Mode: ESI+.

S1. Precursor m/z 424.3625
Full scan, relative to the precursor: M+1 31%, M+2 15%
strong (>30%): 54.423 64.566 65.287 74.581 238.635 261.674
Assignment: Best ion formula, uncertain: C22H50NO6+. A better scan would help confirm this. Much of the strong signal is not assigned to this ion. RT 71 s. Energy setting: 50.

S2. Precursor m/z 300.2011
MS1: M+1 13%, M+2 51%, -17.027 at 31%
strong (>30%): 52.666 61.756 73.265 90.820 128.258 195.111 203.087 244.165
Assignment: Ion formula C12H30NO7+; adduct and structure open. A better scan would help confirm this. Much of the strong signal is not assigned to this ion. RT 71 s. Energy setting: 50.

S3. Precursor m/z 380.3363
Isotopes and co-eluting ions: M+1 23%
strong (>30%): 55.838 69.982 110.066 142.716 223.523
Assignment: Best ion formula, uncertain: C20H46NO5+. This ion alone may not settle the call. Much of the strong signal is not assigned to this ion. RT 70 s. Energy setting: 50.

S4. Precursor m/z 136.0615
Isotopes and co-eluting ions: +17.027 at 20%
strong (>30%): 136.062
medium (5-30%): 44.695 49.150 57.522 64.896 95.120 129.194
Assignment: Ion formula C5H6N5+; adduct and structure open. A better scan would help confirm this. RT 71 s. Energy setting: 50.

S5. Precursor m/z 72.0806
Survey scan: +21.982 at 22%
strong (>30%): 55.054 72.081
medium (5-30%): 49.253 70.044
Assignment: Ion formula C4H10N+; adduct and structure open. A better scan would help confirm this. RT 71 s. Energy setting: 50.
Peak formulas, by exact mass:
m/z 55.054 C4H7+ (NH3 lost)
m/z 72.081 C4H10N+ (precursor)

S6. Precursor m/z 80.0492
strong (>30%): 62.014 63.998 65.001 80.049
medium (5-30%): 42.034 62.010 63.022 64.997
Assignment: Best ion formula, uncertain: C5H6N+. Possibly formed in the source. The spectrum may be mixed. RT 70 s. Energy setting: 50.

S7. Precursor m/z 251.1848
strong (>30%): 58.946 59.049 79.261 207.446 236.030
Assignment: Best ion formula, uncertain: C12H27O5+. Much of the strong signal is not assigned to this ion. RT 71 s. Energy setting: 50.

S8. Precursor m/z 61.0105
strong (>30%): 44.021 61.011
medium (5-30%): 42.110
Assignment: Best ion formula, uncertain: C2H5S+. This ion alone may not settle the call. The spectrum may be mixed. RT 70 s. Energy setting: 50.

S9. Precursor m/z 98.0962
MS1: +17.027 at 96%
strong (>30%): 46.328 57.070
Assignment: Ion formula C6H12N+; adduct and structure open. A better scan would help confirm this. RT 70 s. Energy setting: 50.
Peak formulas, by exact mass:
m/z 57.070 C4H9+ (C2H3N lost)

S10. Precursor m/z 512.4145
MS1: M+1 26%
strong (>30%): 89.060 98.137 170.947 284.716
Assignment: Best ion formula, uncertain: C26H58NO8+. Much of the strong signal is not assigned to this ion. RT 72 s. Energy setting: 50.

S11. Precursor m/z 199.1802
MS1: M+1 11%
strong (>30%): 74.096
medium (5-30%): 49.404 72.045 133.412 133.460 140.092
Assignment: C11H23N2O+; most likely C11H22N2O as [M+H]+. No structure assigned. RT 70 s. Energy setting: 50.
Ranked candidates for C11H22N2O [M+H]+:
15% 3-cyclohexyl-1,1-diethylurea, CCN(CC)C(=O)NC1CCCCC1
85% something else
Peak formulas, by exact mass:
m/z 72.045 C3H6NO+ (C8H17N lost)
m/z 74.096 C4H12N+ (C7H11NO lost)

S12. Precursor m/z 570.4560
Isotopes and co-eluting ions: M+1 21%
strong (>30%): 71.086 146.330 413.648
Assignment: Best ion formula, uncertain: C29H64NO9+. A better scan would help confirm this. Much of the strong signal is not assigned to this ion. RT 72 s. Energy setting: 50.

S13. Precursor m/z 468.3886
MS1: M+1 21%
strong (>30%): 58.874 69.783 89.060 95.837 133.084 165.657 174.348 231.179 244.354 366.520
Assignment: C24H54NO7+; most likely C24H50O7 as [M+NH4]+. No structure assigned. Much of the strong signal is not assigned to this ion. RT 70 s. Energy setting: 50.

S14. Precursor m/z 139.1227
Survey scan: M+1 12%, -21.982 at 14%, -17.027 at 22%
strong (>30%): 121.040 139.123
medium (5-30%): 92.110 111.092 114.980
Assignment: Ion formula C8H15N2+; adduct and structure open. A better scan would help confirm this. RT 72 s. Energy setting: 50.

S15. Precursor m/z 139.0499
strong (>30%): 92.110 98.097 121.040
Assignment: C6H7N2O2+; most likely C6H6N2O2 as [M+H]+. No structure assigned. The spectrum may be mixed. RT 71 s. Energy setting: 50.

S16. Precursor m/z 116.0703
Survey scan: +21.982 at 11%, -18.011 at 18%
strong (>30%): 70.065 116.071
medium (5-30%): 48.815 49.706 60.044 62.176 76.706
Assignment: [M+H]+ of C5H9NO2: Proline, O=C(O)C1CCCN1. RT 71 s. Energy setting: 50.
Ranked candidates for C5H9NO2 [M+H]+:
91% Proline, O=C(O)C1CCCN1
9% something else
Peak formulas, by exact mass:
m/z 60.044 C2H6NO+ (C3H4O lost)
m/z 70.065 C4H8N+ pyrrolinium (proline/pyrrolidine immonium)
m/z 116.071 C5H10NO2+ (precursor)

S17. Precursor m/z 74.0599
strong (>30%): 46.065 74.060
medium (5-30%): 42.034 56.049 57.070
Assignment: C3H8NO+; most likely C3H7NO as [M+H]+. No structure assigned. The spectrum may be mixed. RT 70 s. Energy setting: 50.
Ranked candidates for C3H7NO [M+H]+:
49% Dimethylformamide, CN(C)C=O
11% N-Methylacetamide, CNC(C)=O
40% something else
Peak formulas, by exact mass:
m/z 42.034 C2H4N+ (CH4O lost)
m/z 46.065 C2H8N+ (CO lost)
m/z 56.049 C3H6N+ (H2O lost)
m/z 74.060 C3H8NO+ (precursor)

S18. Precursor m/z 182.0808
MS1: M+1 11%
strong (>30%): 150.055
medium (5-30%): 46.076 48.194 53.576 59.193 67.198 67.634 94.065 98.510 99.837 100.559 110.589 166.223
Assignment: C9H12NO3+; most likely C9H11NO3 as [M+H]+. No structure assigned. RT 71 s. Energy setting: 50.
Peak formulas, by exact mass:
m/z 94.065 C6H8N+ (C3H4O3 lost)
m/z 150.055 C8H8NO2+ (CH4O lost)

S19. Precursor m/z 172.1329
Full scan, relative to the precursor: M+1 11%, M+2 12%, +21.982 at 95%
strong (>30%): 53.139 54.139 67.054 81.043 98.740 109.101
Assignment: Ion formula C9H18NO2+; adduct and structure open. Much of the strong signal is not assigned to this ion. RT 70 s. Energy setting: 50.

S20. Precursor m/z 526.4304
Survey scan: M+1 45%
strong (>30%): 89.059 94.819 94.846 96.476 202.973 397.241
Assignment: Best ion formula, uncertain: C27H60NO8+. A better scan would help confirm this. Much of the strong signal is not assigned to this ion. RT 69 s. Energy setting: 50.

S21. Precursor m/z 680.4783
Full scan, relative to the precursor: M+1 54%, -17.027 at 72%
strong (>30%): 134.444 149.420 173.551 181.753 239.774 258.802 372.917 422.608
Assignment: Best ion formula, uncertain: C42H67NO4P+. This ion alone may not settle the call. Much of the strong signal is not assigned to this ion. RT 71 s. Energy setting: 50.

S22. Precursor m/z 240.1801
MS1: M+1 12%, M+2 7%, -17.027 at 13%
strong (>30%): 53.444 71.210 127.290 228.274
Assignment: Ion formula C10H26NO5+; adduct and structure open. A better scan would help confirm this. Much of the strong signal is not assigned to this ion. RT 71 s. Energy setting: 50.

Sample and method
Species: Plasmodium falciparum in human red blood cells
Acquired on: Thermo Orbitrap Exploris 240
Time: 12 h
Treatment: vehicle (DMSO)
Material: red blood cells
Health: infected
Strain: PfD7-GFP
Sample: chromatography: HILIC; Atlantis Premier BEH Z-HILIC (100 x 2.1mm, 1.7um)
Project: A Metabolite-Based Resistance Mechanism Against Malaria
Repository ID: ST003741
